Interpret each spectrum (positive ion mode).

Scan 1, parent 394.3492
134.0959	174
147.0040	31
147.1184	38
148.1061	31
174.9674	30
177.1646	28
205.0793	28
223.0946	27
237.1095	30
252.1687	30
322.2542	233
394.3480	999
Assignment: Likely DODPA, CC(C)(C)CC(C)(C)c1ccc(Nc2ccc(C(C)(C)CC(C)(C)C)cc2)cc1 (C28H43N, [M+H]+). Class: Benzene and substituted derivatives. Retention 917 s.
Fragment ions: 394.3480 = C28H44N+ precursor | 322.2542 = C23H32N+ from *C(C)(C)c1ccc(Nc2ccc(C(C)(C)CC(C)(C)C)cc2)cc1 | 177.1646 = C13H21+ | 134.0959 = C9H12N+
Ranked candidates for C28H43N [M+H]+: 0.75 DODPA, CC(C)(C)CC(C)(C)c1ccc(Nc2ccc(C(C)(C)CC(C)(C)C)cc2)cc1 | 0.07 CCC(C)CC(C)(C)c1ccc(Nc2ccc(C(C)(C)CC(C)(C)C)cc2)cc1 | 0.18 other

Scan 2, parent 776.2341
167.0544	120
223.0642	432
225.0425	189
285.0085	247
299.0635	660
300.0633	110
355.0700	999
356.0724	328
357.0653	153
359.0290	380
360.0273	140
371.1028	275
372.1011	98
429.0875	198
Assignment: Reads as siloxane background ion. Retention 924 s.

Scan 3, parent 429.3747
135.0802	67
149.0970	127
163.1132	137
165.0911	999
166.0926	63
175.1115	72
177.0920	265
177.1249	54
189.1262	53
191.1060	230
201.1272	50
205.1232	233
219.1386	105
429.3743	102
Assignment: Ion C29H49O2+, likely [M+H]+ of C29H48O2; structure open. Class: Prenol lipids. Retention 927 s.
Fragment ions: 429.3743 = C29H49O2+ precursor | 219.1386 = C14H19O2+ | 205.1232 = C13H17O2+ | 201.1272 = C14H17O+ | 191.1060 = C12H15O2+ | 177.0920 = C11H13O2+ | 175.1115 = C12H15O+ | 165.0911 = C10H13O2+ | 149.0970 = C10H13O+ | 135.0802 = C9H11O+
Ranked candidates for C29H48O2 [M+H]+: 0.30 C=C(C)CCCC(C)CCCC(C)CCCC1(C)CCc2c(C)c(O)c(C)c(C)c2O1 | 0.03 C=C(C)C(CCC(C)CCCC(C)C)CCC1(C)CCc2c(C)c(O)c(C)c(C)c2O1 | 0.67 other

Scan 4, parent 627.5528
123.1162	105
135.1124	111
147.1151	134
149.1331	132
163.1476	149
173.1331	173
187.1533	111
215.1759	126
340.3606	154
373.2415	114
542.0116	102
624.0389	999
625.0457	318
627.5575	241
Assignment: Ion formula probably C45H71O+. Some main peaks are unassigned, so the spectrum may be mixed. Retention 927 s.

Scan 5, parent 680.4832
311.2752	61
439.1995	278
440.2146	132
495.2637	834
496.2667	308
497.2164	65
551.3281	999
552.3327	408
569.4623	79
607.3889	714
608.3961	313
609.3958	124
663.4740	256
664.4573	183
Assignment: Ion formula probably C42H67NO4P+. Class: Organic phosphoric acids and derivatives. Retention 938 s.
Fragment ions: 663.4740 = C42H66NO3P+• | 608.3961 = C38H57O4P+• | 607.3889 = C38H56O4P+ | 551.3281 = C34H48O4P+ | 495.2637 = C30H40O4P+

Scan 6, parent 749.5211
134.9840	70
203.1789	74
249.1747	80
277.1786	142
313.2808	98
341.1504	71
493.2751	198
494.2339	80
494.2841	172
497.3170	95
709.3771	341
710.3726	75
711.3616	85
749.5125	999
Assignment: Ion formula probably C41H74NaO10+. Retention 950 s.

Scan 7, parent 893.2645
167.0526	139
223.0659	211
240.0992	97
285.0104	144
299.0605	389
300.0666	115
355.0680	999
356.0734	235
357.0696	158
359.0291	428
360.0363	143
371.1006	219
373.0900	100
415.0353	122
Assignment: Reads as siloxane background ion. Retention 975 s.

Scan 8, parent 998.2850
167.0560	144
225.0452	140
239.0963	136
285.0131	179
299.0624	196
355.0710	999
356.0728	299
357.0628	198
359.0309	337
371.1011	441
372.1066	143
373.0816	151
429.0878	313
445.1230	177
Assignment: Reads as siloxane background ion. Retention 982 s.

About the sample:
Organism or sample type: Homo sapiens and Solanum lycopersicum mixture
Acquired on: maXis
Sample metadata: extract: 70/30 methanol/water, SPE Oasis HLB; material: mixture of human serum (NIST SRM 1950), human fecal extracts and tomato seedling extract; serum percent: 50
Data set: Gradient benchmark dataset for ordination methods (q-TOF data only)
